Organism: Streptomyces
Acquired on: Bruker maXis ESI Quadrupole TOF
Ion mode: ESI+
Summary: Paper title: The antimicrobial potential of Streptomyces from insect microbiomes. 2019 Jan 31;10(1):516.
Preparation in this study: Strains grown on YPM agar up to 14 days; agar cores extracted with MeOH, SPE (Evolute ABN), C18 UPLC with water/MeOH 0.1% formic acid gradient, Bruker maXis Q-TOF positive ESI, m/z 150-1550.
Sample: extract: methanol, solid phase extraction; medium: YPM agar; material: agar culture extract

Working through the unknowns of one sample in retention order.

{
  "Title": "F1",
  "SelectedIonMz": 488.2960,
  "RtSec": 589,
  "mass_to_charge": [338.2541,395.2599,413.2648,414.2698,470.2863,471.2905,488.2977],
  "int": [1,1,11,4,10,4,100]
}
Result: [M+Na]+ of C26H43NO6; probably glycocholic acid, CC(CCC(=O)NCC(=O)O)C1CCC2C3C(O)CC4CC(O)CCC4(C)C3CC(O)C12C or a near isomer. Confidence 0.81.
Chance of each structure for C26H43NO6 [M+Na]+: glycocholic acid, CC(CCC(=O)NCC(=O)O)C1CCC2C3C(O)CC4CC(O)CCC4(C)C3CC(O)C12C (0.39) | CC(CCC(=O)NCC(=O)O)C1CCC2C3CC(O)C4CC(O)CCC4(C)C3CC(O)C12C (0.11) | CC(CCC(=O)NCC(=O)O)C1CCC2C3(O)CCC4CC(O)CCC4(C)C3CC(O)C12C (0.05) | something else (0.45)
Assigned peaks: 488.2977: C26H43NNaO6+ precursor | 470.2863: C26H41NNaO5+ (H2O lost) | 413.2648: C24H38NaO4+ (C2H5NO2 lost) | 338.2541: C16H36NO6+

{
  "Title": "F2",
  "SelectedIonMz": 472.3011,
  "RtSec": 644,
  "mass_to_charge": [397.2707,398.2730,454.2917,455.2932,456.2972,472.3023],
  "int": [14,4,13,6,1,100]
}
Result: [M+Na]+ of C26H43NO5; best candidate, uncertain: glycodeoxycholic acid, CC(CCC(=O)NCC(=O)O)C1CCC2C3CCC4CC(O)CCC4(C)C3CC(O)C12C. Confidence 0.68.
Chance of each structure for C26H43NO5 [M+Na]+: glycodeoxycholic acid, CC(CCC(=O)NCC(=O)O)C1CCC2C3CCC4CC(O)CCC4(C)C3CC(O)C12C (0.68) | Glycoursodeoxycholic acid, CC(CCC(=O)NCC(=O)O)C1CCC2C3C(O)CC4CC(O)CCC4(C)C3CCC12C (0.04) | Glycohyodeoxycholic acid, CC(CCC(=O)NCC(=O)O)C1CCC2C3CC(O)C4CC(O)CCC4(C)C3CCC12C (0.04) | something else (0.24)
Assigned peaks: 472.3023: C26H43NNaO5+ precursor | 454.2917: C26H41NNaO4+ (H2O lost) | 397.2707: C24H38NaO3+ (C2H5NO2 lost)

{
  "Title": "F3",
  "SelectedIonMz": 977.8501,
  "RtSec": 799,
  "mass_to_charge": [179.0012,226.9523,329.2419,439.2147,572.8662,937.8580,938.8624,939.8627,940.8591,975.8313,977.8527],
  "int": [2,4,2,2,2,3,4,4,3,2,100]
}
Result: Reads as siloxane background ion. A better scan would help confirm this. Confidence 0.93.

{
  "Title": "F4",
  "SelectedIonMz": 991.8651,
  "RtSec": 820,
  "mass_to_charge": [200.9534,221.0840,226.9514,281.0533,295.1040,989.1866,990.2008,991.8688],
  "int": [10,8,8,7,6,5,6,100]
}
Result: Reads as siloxane background ion. Confidence 0.95.

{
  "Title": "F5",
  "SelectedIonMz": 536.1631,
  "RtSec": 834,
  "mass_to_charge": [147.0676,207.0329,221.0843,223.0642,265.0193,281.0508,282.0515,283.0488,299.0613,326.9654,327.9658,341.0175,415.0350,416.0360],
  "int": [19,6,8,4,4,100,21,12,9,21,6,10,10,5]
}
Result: Reads as siloxane background ion. Confidence 0.95.

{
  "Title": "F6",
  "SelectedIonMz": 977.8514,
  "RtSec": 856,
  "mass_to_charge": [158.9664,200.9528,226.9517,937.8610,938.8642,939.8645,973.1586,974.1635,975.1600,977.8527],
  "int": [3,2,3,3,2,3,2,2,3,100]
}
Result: Reads as siloxane background ion. A better scan would help confirm this. Confidence 0.93.

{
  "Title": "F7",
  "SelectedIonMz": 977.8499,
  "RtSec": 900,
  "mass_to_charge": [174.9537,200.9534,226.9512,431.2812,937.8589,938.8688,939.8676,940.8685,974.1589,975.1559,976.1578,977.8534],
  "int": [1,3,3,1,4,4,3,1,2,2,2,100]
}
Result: Reads as siloxane background ion. A better scan would help confirm this. Confidence 0.93.

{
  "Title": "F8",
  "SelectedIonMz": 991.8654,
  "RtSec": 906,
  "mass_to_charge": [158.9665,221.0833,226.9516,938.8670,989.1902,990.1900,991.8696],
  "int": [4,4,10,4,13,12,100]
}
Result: Reads as siloxane background ion. A better scan would help confirm this. Confidence 0.93.

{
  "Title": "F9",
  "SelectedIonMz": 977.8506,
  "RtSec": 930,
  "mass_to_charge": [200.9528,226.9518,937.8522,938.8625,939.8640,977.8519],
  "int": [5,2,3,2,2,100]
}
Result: Reads as siloxane background ion. A better scan would help confirm this. Confidence 0.93.
